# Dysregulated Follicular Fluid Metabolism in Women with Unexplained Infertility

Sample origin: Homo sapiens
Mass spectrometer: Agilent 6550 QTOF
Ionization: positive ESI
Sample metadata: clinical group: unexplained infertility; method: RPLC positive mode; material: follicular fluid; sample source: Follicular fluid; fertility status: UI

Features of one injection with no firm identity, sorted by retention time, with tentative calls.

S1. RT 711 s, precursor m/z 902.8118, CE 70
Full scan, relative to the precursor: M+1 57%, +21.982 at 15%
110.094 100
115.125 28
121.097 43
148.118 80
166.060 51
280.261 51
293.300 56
Tentative composition C57H108NO6+. Some main peaks are unassigned, so the spectrum may be mixed.

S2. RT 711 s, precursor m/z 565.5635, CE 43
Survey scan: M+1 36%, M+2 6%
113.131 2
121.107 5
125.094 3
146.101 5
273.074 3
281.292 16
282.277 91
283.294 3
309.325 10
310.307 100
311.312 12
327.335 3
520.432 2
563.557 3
[M+H]+ of C36H72N2O2; probably N-[2-(hexadecanoylamino)ethyl]octadecanamide, CCCCCCCCCCCCCCCCCC(=O)NCCNC(=O)CCCCCCCCCCCCCCC or a near isomer.
Structure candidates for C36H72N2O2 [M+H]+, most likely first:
N-[2-(hexadecanoylamino)ethyl]octadecanamide, CCCCCCCCCCCCCCCCCC(=O)NCCNC(=O)CCCCCCCCCCCCCCC 0.72
other 0.28

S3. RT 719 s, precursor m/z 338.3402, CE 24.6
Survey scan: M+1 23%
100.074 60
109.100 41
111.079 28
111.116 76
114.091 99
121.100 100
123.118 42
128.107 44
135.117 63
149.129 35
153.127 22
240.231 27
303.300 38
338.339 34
Likely formula C22H43NO ([M+H]+, ion C22H44NO+). Likely class: Fatty Acyls.

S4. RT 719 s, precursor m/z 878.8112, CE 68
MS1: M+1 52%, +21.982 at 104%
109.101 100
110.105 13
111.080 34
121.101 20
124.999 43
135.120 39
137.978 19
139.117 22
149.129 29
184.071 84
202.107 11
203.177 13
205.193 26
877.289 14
Fragments with one fitting formula: 121.101 C9H13+, 111.080 C7H11O+, 109.101 C8H13+.

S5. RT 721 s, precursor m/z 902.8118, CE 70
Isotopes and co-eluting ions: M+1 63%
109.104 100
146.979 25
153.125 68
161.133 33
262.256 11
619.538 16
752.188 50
Tentative composition C57H108NO6+. This scan alone may not settle the call. Some main peaks are unassigned, so the spectrum may be mixed.

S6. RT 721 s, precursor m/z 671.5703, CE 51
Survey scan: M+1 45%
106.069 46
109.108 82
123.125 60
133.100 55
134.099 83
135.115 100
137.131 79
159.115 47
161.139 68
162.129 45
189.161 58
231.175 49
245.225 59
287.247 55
The ion is C45H76NaO2+. Another ion of the same compound would help confirm this. Some main peaks are unassigned, so the spectrum may be mixed.

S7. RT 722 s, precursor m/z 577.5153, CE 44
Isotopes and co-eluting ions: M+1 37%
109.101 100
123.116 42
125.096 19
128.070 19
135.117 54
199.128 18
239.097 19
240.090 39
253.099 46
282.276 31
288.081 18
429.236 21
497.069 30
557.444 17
Tentative composition C37H69O4+. Some main peaks are unassigned, so the spectrum may be mixed.

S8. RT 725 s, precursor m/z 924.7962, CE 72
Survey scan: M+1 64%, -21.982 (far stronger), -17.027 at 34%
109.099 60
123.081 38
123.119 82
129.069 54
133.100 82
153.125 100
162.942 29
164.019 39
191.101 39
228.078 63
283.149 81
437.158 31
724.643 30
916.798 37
Fragments with one fitting formula: 133.100 C10H13+, 129.069 C10H9+.

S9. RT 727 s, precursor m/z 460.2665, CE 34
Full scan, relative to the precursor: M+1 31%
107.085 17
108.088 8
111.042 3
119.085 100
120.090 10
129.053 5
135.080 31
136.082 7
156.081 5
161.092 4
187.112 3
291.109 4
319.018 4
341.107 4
Tentative composition C26H38NO6+.

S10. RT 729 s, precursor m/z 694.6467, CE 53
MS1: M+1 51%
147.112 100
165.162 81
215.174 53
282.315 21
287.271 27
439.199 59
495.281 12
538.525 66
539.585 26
Tentative composition C47H84NO2+. Some main peaks are unassigned, so the spectrum may be mixed.

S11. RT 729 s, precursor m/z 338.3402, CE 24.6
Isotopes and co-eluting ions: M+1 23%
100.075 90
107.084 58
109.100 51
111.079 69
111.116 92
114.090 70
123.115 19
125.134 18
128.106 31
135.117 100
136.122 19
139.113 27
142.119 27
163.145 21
Tentative composition C22H44NO+. The call may need more than this one scan.

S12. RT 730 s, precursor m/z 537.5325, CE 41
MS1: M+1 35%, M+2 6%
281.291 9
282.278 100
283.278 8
Tentatively N-[2-(hexadecanoylamino)ethyl]hexadecanamide, CCCCCCCCCCCCCCCC(=O)NCCNC(=O)CCCCCCCCCCCCCCC or a related isomer (C34H68N2O2, [M+H]+). Likely class: Fatty Acyls.
Structure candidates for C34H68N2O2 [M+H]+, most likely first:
N-[2-(hexadecanoylamino)ethyl]hexadecanamide, CCCCCCCCCCCCCCCC(=O)NCCNC(=O)CCCCCCCCCCCCCCC 0.39
other 0.61

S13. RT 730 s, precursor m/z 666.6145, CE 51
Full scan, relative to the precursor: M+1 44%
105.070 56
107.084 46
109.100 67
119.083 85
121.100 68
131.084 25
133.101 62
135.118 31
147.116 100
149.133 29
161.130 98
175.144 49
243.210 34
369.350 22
Likely the lipid CE 18:2 (C45H76O2, [M+NH4]+).

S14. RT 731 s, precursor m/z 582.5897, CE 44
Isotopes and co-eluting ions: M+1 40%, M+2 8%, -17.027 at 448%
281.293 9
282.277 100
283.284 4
Tentative composition C36H76N3O2+.
Structure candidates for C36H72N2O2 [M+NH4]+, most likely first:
N-[2-(hexadecanoylamino)ethyl]octadecanamide, CCCCCCCCCCCCCCCCCC(=O)NCCNC(=O)CCCCCCCCCCCCCCC 0.43
other 0.57

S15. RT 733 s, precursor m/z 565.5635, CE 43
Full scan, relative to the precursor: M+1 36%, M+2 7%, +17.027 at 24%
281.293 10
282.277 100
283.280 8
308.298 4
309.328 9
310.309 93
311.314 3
[M+H]+ of C36H72N2O2; probably N-[2-(hexadecanoylamino)ethyl]octadecanamide, CCCCCCCCCCCCCCCCCC(=O)NCCNC(=O)CCCCCCCCCCCCCCC or a near isomer.
Structure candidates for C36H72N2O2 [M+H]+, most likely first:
N-[2-(hexadecanoylamino)ethyl]octadecanamide, CCCCCCCCCCCCCCCCCC(=O)NCCNC(=O)CCCCCCCCCCCCCCC 0.72
other 0.28

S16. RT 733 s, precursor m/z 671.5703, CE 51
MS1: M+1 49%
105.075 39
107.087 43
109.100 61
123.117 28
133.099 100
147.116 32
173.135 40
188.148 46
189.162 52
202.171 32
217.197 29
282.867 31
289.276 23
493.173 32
Tentative composition C45H76NaO2+.

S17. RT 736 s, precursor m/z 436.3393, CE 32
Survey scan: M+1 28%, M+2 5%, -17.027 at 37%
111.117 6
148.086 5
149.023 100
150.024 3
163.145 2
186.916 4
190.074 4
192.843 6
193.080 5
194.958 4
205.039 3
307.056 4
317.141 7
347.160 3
Tentative composition C26H46NO4+. Likely class: Benzene and substituted derivatives.

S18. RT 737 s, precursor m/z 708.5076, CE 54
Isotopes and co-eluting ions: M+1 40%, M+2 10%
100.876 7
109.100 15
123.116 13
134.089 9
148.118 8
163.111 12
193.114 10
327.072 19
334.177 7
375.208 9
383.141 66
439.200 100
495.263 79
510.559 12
Fragments with one fitting formula: 163.111 C11H15O+, 123.116 C9H15+, 109.100 C8H13+.

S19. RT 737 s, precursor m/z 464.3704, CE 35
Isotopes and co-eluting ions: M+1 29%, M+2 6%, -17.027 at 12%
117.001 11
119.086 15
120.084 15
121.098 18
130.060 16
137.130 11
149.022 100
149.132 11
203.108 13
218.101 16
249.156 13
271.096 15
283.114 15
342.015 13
Tentative composition C28H50NO4+. Some main peaks are unassigned, so the spectrum may be mixed.

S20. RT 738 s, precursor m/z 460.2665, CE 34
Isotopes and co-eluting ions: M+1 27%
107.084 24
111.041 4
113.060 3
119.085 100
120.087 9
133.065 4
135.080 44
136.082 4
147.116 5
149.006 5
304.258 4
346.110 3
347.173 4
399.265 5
The ion is C26H38NO6+. This scan alone may not settle the call.

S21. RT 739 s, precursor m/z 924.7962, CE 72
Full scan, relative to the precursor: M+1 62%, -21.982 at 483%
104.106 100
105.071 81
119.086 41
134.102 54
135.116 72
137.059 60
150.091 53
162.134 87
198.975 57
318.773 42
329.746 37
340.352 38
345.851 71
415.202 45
The ion is C59H106NO6+.

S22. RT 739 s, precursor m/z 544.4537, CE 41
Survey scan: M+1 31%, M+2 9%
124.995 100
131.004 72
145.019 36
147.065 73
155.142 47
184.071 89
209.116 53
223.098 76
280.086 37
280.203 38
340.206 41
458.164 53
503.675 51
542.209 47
Unassigned.

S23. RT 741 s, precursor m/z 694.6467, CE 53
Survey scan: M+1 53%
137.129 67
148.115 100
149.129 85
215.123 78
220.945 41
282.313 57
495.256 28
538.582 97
Tentative composition C47H84NO2+. Some main peaks are unassigned, so the spectrum may be mixed.

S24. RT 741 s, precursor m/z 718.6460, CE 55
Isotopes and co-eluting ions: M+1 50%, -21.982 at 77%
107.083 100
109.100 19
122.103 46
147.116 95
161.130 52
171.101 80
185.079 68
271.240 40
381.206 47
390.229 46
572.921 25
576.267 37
Fragments with one fitting formula: 147.116 C11H15+, 109.100 C8H13+.

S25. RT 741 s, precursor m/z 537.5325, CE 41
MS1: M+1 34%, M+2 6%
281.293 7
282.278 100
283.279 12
Tentatively N-[2-(hexadecanoylamino)ethyl]hexadecanamide, CCCCCCCCCCCCCCCC(=O)NCCNC(=O)CCCCCCCCCCCCCCC or a related isomer (C34H68N2O2, [M+H]+). Likely class: Fatty Acyls.
Structure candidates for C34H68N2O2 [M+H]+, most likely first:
N-[2-(hexadecanoylamino)ethyl]hexadecanamide, CCCCCCCCCCCCCCCC(=O)NCCNC(=O)CCCCCCCCCCCCCCC 0.39
other 0.61

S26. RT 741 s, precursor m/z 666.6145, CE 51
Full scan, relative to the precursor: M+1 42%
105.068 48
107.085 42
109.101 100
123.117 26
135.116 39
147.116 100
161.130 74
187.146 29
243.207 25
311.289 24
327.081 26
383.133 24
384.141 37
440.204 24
Fragments with one fitting formula: 147.116 C11H15+, 135.116 C10H15+, 107.085 C8H11+.

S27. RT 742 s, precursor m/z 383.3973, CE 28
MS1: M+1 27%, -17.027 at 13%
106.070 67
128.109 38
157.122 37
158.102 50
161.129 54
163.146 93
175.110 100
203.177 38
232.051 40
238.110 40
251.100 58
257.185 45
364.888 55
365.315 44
Unknown.

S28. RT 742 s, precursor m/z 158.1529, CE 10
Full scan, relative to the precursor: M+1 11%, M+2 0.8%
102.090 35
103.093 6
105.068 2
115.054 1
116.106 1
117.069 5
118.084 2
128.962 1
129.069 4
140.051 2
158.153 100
Tentative composition C9H20NO+. The call may need more than this one scan.

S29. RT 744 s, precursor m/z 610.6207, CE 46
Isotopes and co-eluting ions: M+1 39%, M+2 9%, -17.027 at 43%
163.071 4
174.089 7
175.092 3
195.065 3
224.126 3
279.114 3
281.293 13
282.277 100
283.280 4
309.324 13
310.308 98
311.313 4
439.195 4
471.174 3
Formula candidates: C38H80N3O2+, score 0.25.
